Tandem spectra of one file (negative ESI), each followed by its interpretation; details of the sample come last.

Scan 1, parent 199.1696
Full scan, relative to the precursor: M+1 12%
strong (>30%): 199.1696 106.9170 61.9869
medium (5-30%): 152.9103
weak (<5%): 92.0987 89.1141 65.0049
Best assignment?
Tentative composition C12H23O2-. Some main peaks are unassigned, so the spectrum may be mixed. tR 128 s. CE 32.5.

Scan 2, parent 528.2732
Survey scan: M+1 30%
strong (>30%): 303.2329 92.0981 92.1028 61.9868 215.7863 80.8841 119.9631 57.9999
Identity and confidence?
Tentative composition C26H43NO8P-. This scan alone may not settle the call. Some main peaks are unassigned, so the spectrum may be mixed. tR 139 s. CE 32.5.

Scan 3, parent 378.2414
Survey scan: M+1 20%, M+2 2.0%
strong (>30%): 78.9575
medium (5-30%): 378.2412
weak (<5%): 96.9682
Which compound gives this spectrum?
Ion formula C18H37NO5P-; adduct and structure open. This scan alone may not settle the call. Some main peaks are unassigned, so the spectrum may be mixed. tR 135 s. CE 32.5.

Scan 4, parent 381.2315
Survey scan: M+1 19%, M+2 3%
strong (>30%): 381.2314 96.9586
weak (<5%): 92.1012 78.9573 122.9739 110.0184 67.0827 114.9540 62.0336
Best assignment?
Tentative composition C18H37O6S-. This scan alone may not settle the call. tR 135 s. CE 32.5.

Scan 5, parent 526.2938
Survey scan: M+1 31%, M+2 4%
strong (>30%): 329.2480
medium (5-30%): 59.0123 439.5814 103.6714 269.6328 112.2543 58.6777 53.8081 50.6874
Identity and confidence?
Tentative composition C27H45NO7P-. This scan alone may not settle the call. Some main peaks are unassigned, so the spectrum may be mixed. tR 139 s. CE 32.5.

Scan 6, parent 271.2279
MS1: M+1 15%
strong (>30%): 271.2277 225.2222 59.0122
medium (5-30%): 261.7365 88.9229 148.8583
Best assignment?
Ion formula C16H31O3-; adduct and structure open. tR 129 s. CE 32.5.

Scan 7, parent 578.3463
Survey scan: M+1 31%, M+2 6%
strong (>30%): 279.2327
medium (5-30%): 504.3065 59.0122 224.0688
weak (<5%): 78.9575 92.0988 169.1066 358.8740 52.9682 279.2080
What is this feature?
Probably LPC 18:2, C26H50NO7P, as [M+CH3COO]-. tR 136 s. CE 32.5.
Fragment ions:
  224.0688 C7H15NO5P-
  279.2327 C18H31O2-
  504.3065 C25H47NO7P- (C3H6O2 lost)

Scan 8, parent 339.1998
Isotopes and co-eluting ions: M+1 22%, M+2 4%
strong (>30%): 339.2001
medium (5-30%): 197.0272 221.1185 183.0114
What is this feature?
Tentative composition C19H31O3S-. tR 131 s. CE 32.5.
Fragment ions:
  183.0114 C8H7O3S-
  197.0272 C9H9O3S-
  221.1185 C13H17O3-
  339.2001 C19H31O3S- (precursor)
Possible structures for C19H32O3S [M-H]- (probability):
  4-tridecylbenzenesulfonic acid, CCCCCCCCCCCCCc1ccc(S(=O)(=O)O)cc1: 0.11
  5-dodecan-5-yl-2-methylbenzenesulfonic acid, CCCCCCCC(CCCC)c1ccc(C)c(S(=O)(=O)O)c1: 0.03
  not listed: 0.86

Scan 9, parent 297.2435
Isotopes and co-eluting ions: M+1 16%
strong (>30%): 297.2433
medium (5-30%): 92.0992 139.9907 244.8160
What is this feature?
Ion formula C18H33O3-; adduct and structure open. tR 137 s. CE 32.5.

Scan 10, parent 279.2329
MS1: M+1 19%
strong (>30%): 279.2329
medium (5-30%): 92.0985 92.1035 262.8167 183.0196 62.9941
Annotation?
Ion formula C18H31O2-; adduct and structure open. tR 133 s. CE 32.5.

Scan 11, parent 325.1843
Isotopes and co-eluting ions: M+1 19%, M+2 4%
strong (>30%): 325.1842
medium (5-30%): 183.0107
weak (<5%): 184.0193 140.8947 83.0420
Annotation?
[M-H]- of C18H30O3S; probably Dodecylbenzenesulfonic acid, CCCCCCCCCCCCc1ccc(S(=O)(=O)O)cc1 or a near isomer. tR 131 s. CE 32.5.
Fragment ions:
  183.0107 C8H7O3S-
  184.0193 C8H8O3S-•
  325.1842 C18H29O3S- (precursor)
Possible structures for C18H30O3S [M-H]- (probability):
  Dodecylbenzenesulfonic acid, CCCCCCCCCCCCc1ccc(S(=O)(=O)O)cc1: 0.44
  4-dodecan-3-ylbenzenesulfonic acid, CCCCCCCCCC(CC)c1ccc(S(=O)(=O)O)cc1: 0.07
  not listed: 0.49

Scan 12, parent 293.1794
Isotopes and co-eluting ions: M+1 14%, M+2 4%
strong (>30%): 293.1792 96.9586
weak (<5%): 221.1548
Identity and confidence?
Ion formula C14H29O4S-; adduct and structure open. This scan alone may not settle the call. tR 127 s. CE 32.5.

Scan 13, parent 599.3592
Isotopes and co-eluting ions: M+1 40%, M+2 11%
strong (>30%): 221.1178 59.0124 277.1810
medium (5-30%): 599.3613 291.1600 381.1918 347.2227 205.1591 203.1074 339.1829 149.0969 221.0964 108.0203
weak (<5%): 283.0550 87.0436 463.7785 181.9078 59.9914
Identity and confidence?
C35H51O8-; most likely C35H52O8 as [M-H]-. No structure assigned. tR 138 s. CE 32.5.
Fragment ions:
  149.0969 C10H13O-
  203.1074 C13H15O2-
  205.1591 C14H21O-
  221.0964 C16H13O-
  221.1178 C13H17O3-
  291.1600 C17H23O4-
  599.3613 C35H51O8- (precursor)
Possible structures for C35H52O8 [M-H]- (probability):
  CC(C)(C)c1cc(CCC(=O)OCC(CO)(CO)COC(=O)CCc2cc(C(C)(C)C)c(O)c(C(C)(C)C)c2)ccc1O (in silico): 0.16
  not listed: 0.84

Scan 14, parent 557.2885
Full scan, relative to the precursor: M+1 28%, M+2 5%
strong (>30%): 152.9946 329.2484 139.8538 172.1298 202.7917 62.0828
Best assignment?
Probably LPG 22:5, C28H47O9P, as [M-H]-. Some main peaks are unassigned, so the spectrum may be mixed. tR 134 s. CE 32.5.

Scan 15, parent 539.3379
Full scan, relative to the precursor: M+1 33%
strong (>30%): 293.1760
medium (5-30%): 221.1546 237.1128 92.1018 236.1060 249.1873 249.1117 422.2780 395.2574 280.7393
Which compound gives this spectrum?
Tentative composition C33H47O6-. This ion alone may not settle the call. tR 134 s. CE 32.5.

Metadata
Sample origin: Homo sapiens
Mass spectrometer: Thermo Q Exactive Orbitrap
This injection: extract: MeOH:MeCN:H2O (5:3:2); method: lipidomics, negative mode; material: cultured CD34+-derived reticulocytes
Data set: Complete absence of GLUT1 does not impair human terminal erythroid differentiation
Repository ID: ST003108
